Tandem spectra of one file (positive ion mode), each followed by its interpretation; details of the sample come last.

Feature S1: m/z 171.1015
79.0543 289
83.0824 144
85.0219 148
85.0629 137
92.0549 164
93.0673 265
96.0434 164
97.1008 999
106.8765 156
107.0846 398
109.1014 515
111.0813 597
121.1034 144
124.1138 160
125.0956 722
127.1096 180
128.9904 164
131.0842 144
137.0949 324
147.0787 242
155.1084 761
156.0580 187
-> The ion is C9H15O3+. Observed at 182 s.

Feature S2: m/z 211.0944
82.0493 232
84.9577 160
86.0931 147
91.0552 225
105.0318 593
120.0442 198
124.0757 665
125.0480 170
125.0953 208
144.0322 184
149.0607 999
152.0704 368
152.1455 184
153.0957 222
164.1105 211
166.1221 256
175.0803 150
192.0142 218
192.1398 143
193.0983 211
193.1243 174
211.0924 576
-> Best ion formula, uncertain: C9H16NaO4+. A better scan would help confirm this. Some main peaks are unassigned, so the spectrum may be mixed. Observed at 182 s.

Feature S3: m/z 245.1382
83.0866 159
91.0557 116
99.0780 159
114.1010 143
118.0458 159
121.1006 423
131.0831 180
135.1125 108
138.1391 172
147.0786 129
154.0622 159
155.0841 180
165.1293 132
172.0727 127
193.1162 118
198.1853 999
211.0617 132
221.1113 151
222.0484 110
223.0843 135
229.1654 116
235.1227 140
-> By mass alone: 135.1125 C5H15N2O2+, 121.1006 C9H13+. Observed at 183 s.

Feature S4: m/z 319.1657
106.0659 90 C7H8N+
110.0627 59
134.0579 169
148.0760 999 C9H10NO+
149.0818 82
152.0676 68
163.1458 63
164.0691 99
166.0856 713 C9H12NO2+
167.0864 83
176.0720 199
176.1204 85
190.0899 119
194.0812 485 C10H12NO3+
212.0952 76
229.1288 83
230.0710 85
230.1169 125 C14H16NO2+ (C3H7NO2 lost)
258.1155 70
273.1635 75
291.1725 69
304.1218 225
-> C17H23N2O4+; most likely C17H22N2O4 as [M+H]+. No structure assigned. Observed at 187 s.

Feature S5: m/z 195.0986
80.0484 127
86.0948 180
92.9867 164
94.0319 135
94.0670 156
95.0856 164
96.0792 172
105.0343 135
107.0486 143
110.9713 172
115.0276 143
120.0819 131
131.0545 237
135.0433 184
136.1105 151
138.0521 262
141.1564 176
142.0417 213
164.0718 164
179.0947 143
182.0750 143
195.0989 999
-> By mass alone: 95.0856 C7H11+. Observed at 190 s.

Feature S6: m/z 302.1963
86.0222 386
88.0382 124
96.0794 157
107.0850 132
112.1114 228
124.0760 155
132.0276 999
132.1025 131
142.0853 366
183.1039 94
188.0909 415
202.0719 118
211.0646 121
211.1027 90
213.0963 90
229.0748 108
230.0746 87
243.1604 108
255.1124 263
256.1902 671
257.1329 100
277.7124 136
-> C15H28NO5+; most likely C15H27NO5 as [M+H]+. No structure assigned. Observed at 190 s.

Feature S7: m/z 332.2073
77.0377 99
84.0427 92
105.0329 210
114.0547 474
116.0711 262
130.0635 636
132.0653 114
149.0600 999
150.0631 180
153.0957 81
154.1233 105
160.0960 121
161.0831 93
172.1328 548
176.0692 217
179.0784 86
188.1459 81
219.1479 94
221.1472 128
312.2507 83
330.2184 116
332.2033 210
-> By mass alone: 172.1328 C9H18NO2+, 132.0653 C5H10NO3+, 114.0547 C5H8NO2+, 105.0329 C7H5O+. Possible markers: 105.0329 (benzoyl). Observed at 191 s.

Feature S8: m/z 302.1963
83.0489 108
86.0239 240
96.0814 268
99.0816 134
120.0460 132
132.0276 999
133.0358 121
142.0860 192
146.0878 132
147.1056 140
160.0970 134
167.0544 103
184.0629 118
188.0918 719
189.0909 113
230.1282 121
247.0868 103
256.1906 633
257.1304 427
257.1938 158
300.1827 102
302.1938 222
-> C15H28NO5+; most likely C15H27NO5 as [M+H]+. No structure assigned. Observed at 191 s.

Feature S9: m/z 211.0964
77.0376 128 C6H5+ phenyl
84.0802 26
99.0417 45
105.0331 881 C7H5O+ benzoyl
105.0813 32
106.0347 48
113.0135 26
131.0339 26
136.0800 23
138.0449 28
147.1117 29
149.0592 999 C9H9O2+ (*CCOC(=O)c1ccccc1)
150.0621 92
151.0681 26
153.0915 27
153.1403 29
155.1044 24
156.0604 27
164.1065 34
182.1051 24
187.0853 26
193.1236 38
-> Likely 2-(2-Hydroxyethoxy)ethyl benzoate, O=C(OCCOCCO)c1ccccc1 (C11H14O4, [M+H]+). Class: Benzene and substituted derivatives. A better scan would help confirm this. Observed at 193 s.
Chance of each structure for C11H14O4 [M+H]+: 2-(2-Hydroxyethoxy)ethyl benzoate, O=C(OCCOCCO)c1ccccc1, p=0.77; not listed, p=0.23

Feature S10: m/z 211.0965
77.0349 33
95.0840 53
105.0325 721 C7H5O+ benzoyl
106.0320 36
109.0505 23
115.0063 21
125.0614 20
130.8714 21
131.9765 27
139.1128 21
143.0706 22
149.0594 999 C9H9O2+ (*CCOC(=O)c1ccccc1)
150.0637 104
167.0753 21
178.0842 28
178.1130 28
201.0758 21
-> Likely 2-(2-Hydroxyethoxy)ethyl benzoate, O=C(OCCOCCO)c1ccccc1 (C11H14O4, [M+H]+). Class: Benzene and substituted derivatives. A better scan would help confirm this. Observed at 193 s.
Chance of each structure for C11H14O4 [M+H]+: 2-(2-Hydroxyethoxy)ethyl benzoate, O=C(OCCOCCO)c1ccccc1, p=0.77; not listed, p=0.23

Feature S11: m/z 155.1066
81.0684 114
83.0496 67 C5H7O+ (C4H8O lost)
85.0267 467
91.0527 79
93.0699 189 C7H9+ (C2H6O2 lost)
94.0741 81
95.0488 49 C6H7O+ (C3H8O lost)
95.0852 916 C7H11+ (C2H4O2 lost)
96.0917 81
99.0439 90 C5H7O2+ (C4H8 lost)
99.0800 200 C6H11O+ (C3H4O lost)
101.0594 110 C5H9O2+ (C4H6 lost)
109.1011 920 C8H13+ (CH2O2 lost)
110.1010 79
113.0612 254
119.0862 223 C9H11+ (2 H2O lost)
127.1117 200 C8H15O+ (CO lost)
131.9724 74
137.0946 469
145.0701 57
151.0438 58
155.1060 999 C9H15O2+ (precursor)
-> C9H15O2+; most likely C9H14O2 as [M+H]+. No structure assigned. A better scan would help confirm this. Observed at 193 s.

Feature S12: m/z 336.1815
103.0535 64 C8H7+
107.0523 36
120.0832 71
123.0822 37
128.0587 34
130.0648 999 C9H8N+
131.0692 47
136.0780 42
146.0986 98
147.1132 33
155.1089 64
176.0704 768 C10H10NO2+
177.0777 32
181.0882 36
192.1041 71
210.1060 36
222.0771 328
275.2050 33
277.1333 46
290.1768 209
334.2376 33
336.1830 124 C18H26NO5+ (precursor)
-> Best ion formula, uncertain: C18H26NO5+. A better scan would help confirm this. Observed at 193 s.

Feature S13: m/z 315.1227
105.0328 314 C7H5O+
117.0692 24
120.0798 22
124.0717 30
133.0627 30
147.0450 24
147.0892 36
149.0602 999 C9H9O2+
150.0625 115
151.0715 36
202.1117 20
223.0813 26
233.1204 20
313.2088 96
-> Tentatively Diethylene glycol dibenzoate, O=C(OCCOCCOC(=O)c1ccccc1)c1ccccc1 or a related isomer (C18H18O5, [M+H]+). A better scan would help confirm this. Observed at 194 s.
Chance of each structure for C18H18O5 [M+H]+: Diethylene glycol dibenzoate, O=C(OCCOCCOC(=O)c1ccccc1)c1ccccc1, p=0.39; not listed, p=0.61

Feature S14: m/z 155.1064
81.0314 87
83.0499 49 C5H7O+ (C4H8O lost)
85.0260 189
91.0530 58
93.0695 232 C7H9+ (C2H6O2 lost)
95.0463 87
95.0845 821 C7H11+ (C2H4O2 lost)
97.1022 35
99.0812 161 C6H11O+ (C3H4O lost)
101.0597 77 C5H9O2+ (C4H6 lost)
102.0617 45
109.1015 543 C8H13+ (CH2O2 lost)
113.0591 84 C6H9O2+ (C3H6 lost)
116.0098 46
119.0851 233 C9H11+ (2 H2O lost)
127.1115 77 C8H15O+ (CO lost)
128.1144 40
130.9854 47
137.0953 365 C9H13O+ (H2O lost)
143.0702 45
144.0403 45
155.1074 999 C9H15O2+ (precursor)
-> C9H15O2+; most likely C9H14O2 as [M+H]+. No structure assigned. Class: Lactones. A better scan would help confirm this. Observed at 195 s.
Chance of each structure for C9H14O2 [M+H]+: Octahydrocoumarin, trans-(-)-, O=C1CCC2CCCCC2O1, p=0.30; 5-pent-1-enyloxolan-2-one, CCCC=CC1CCC(=O)O1, p=0.16; 5-(3-methylbut-1-enyl)oxolan-2-one, CC(C)C=CC1CCC(=O)O1, p=0.04; 5-(2,2-dimethylcyclopropyl)oxolan-2-one, CC1(C)CC1C1CCC(=O)O1, p=0.03; not listed, p=0.47

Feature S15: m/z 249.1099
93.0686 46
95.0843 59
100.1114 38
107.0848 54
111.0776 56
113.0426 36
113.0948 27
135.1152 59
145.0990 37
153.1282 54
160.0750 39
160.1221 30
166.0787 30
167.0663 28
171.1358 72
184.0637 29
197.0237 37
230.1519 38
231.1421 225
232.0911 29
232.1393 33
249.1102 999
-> Best ion formula, uncertain: C12H18NaO4+. A better scan would help confirm this. Observed at 196 s.

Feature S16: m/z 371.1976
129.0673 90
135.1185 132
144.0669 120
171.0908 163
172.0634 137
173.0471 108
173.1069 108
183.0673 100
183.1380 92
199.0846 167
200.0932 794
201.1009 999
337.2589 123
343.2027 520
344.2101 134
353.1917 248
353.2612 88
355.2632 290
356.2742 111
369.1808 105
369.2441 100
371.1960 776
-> Best ion formula, uncertain: C21H27N2O4+. A better scan would help confirm this. Observed at 196 s.

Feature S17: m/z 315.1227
105.0334 310 C7H5O+
106.0379 30
130.0516 27
134.0656 21
147.0781 20
149.0601 999 C9H9O2+
150.0608 127
159.1216 20
189.1247 29
199.1033 20
209.1193 21
267.1107 47
270.2057 23
-> Tentatively Diethylene glycol dibenzoate, O=C(OCCOCCOC(=O)c1ccccc1)c1ccccc1 or a related isomer (C18H18O5, [M+H]+). A better scan would help confirm this. Observed at 196 s.
Chance of each structure for C18H18O5 [M+H]+: Diethylene glycol dibenzoate, O=C(OCCOCCOC(=O)c1ccccc1)c1ccccc1, p=0.39; not listed, p=0.61

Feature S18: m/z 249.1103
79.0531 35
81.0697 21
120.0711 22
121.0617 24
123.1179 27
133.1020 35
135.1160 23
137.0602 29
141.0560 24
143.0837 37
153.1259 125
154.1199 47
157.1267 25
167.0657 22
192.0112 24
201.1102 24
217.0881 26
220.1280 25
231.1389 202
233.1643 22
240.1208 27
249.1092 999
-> Best ion formula, uncertain: C12H18NaO4+. A better scan would help confirm this. Observed at 197 s.

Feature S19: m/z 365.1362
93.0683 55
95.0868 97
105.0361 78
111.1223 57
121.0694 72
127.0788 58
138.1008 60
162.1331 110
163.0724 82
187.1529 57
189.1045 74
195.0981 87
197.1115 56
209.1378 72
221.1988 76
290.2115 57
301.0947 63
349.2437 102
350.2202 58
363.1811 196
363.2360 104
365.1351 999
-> Best ion formula, uncertain: C20H22NaO5+. Observed at 197 s.

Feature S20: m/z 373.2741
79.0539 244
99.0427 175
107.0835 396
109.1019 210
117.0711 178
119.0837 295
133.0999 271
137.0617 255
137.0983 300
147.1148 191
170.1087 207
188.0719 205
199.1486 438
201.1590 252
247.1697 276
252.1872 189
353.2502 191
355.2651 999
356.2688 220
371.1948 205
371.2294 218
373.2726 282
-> By mass alone: 79.0539 C6H7+. Observed at 198 s.

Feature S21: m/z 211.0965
80.0542 27
95.0492 49 C6H7O+
98.9769 32
105.0336 702 C7H5O+
106.0350 139
110.0723 25
121.1090 25
131.9281 36
135.1131 31
138.1284 33
139.0086 24
146.0594 23
147.1144 35
148.1209 24
149.0595 999 C9H9O2+ (C2H6O2 lost)
150.0651 64
150.1015 27
153.0927 31
155.1070 22
165.0995 33
170.0141 25
187.1212 25
-> [M+H]+ of C11H14O4; best candidate, uncertain: 2-(2-Hydroxyethoxy)ethyl benzoate, O=C(OCCOCCO)c1ccccc1. Class: Benzene and substituted derivatives. A better scan would help confirm this. Observed at 198 s.
Chance of each structure for C11H14O4 [M+H]+: 2-(2-Hydroxyethoxy)ethyl benzoate, O=C(OCCOCCO)c1ccccc1, p=0.66; not listed, p=0.34

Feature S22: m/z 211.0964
95.0546 47
103.0537 48 C8H7+
105.0109 38
105.0325 890 C7H5O+
105.0703 69 C8H9+
106.0380 61
117.8408 45
119.0885 65
121.0475 38
121.0971 42
131.0795 44
140.1423 40
143.0855 82
147.1149 42
149.0596 999 C9H9O2+ (C2H6O2 lost)
150.0642 215
151.1142 45
161.9996 53
166.1201 70
167.1706 55
183.0134 40
188.0701 43
-> [M+H]+ of C11H14O4; best candidate, uncertain: 2-(2-Hydroxyethoxy)ethyl benzoate, O=C(OCCOCCO)c1ccccc1. Class: Benzene and substituted derivatives. A better scan would help confirm this. Observed at 200 s.
Chance of each structure for C11H14O4 [M+H]+: 2-(2-Hydroxyethoxy)ethyl benzoate, O=C(OCCOCCO)c1ccccc1, p=0.66; not listed, p=0.34

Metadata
Sample origin: Homo sapiens
MS platform: maXis
This injection: recent antibiotic use: <1 month; material: stool; extract: ethanol extraction
Title: CMI - UVA Fecal Metabolomics 10.11.2018
